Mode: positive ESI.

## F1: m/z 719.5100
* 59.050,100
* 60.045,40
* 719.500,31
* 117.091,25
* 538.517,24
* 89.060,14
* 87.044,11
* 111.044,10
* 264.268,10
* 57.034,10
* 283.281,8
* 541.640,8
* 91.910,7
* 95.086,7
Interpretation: Fragments with one fitting formula: 117.091 C6H13O2+, 111.044 C6H7O2+, 95.086 C7H11+, 89.060 C4H9O2+, 87.044 C4H7O2+, 60.045 C2H6NO+, 59.050 C3H7O+, 57.034 C3H5O+. Formula: undetermined. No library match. tR 562 s.

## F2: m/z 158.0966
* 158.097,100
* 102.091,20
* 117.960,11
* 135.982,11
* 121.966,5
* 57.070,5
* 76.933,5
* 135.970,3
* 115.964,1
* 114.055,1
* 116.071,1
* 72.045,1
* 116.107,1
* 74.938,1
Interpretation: Formula: undetermined. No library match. tR 563 s.

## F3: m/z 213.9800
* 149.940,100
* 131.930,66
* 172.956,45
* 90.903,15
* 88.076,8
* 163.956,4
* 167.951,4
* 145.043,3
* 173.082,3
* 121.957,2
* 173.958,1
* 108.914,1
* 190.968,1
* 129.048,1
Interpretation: Likely inorganic or metal-containing ion. tR 564 s.

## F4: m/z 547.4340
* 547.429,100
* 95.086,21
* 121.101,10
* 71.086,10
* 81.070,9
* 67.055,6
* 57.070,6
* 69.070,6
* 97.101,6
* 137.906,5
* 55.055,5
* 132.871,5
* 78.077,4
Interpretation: Formula candidates: C34H59O5+ (score 0.54, explains 73%). Assuming C34H59O5+: peaks explained: 121.101 C9H13+, 97.101 C7H13+, 95.086 C7H11+, 81.070 C6H9+, 71.086 C5H11+, 69.070 C5H9+, 67.055 C5H7+, 57.070 C4H9+, 55.055 C4H7+. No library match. tR 564 s.

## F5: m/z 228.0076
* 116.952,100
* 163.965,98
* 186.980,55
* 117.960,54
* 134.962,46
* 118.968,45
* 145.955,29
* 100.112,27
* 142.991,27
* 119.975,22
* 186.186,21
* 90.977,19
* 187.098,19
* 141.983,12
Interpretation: Likely inorganic or metal-containing ion. tR 565 s.

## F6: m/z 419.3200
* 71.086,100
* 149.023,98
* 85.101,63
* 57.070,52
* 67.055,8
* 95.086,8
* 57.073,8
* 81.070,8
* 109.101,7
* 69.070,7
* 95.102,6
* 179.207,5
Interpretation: Fragments with one fitting formula: 109.101 C8H13+, 95.086 C7H11+, 85.101 C6H13+, 81.070 C6H9+, 71.086 C5H11+, 69.070 C5H9+, 67.055 C5H7+, 57.070 C4H9+. Formula: undetermined. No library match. tR 565 s.

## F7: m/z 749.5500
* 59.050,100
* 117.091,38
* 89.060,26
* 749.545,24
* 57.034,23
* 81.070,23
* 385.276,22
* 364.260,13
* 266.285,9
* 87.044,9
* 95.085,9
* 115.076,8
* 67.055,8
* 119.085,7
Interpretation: Fragments with one fitting formula: 119.085 C9H11+, 117.091 C6H13O2+, 115.076 C6H11O2+, 95.085 C7H11+, 89.060 C4H9O2+, 87.044 C4H7O2+, 81.070 C6H9+, 67.055 C5H7+, 59.050 C3H7O+, 57.034 C3H5O+. Commonly read as 89.060 (polyethylene glycol unit), though other structures fit. Formula candidates: C39H77N2O11+ (score 0.11, explains 84%). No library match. tR 567 s.

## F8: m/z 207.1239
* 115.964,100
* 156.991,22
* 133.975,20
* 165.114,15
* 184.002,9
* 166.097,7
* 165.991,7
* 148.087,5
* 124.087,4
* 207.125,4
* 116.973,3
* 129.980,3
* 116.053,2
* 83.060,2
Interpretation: The ion is C10H15N4O+. This ion alone may not settle the call. Much of the strong signal is not assigned to this ion. tR 568 s.

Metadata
Species: Mus musculus
MS platform: Q Exactive
This injection: method: C18 reverse phase, positive mode, Q Exactive; strain: C57BL/6N; material: serum; extract: methanol-water (4:1); treatment: control (no sleep deprivation); health: healthy
Title: ONR Primary - plasma
Accession: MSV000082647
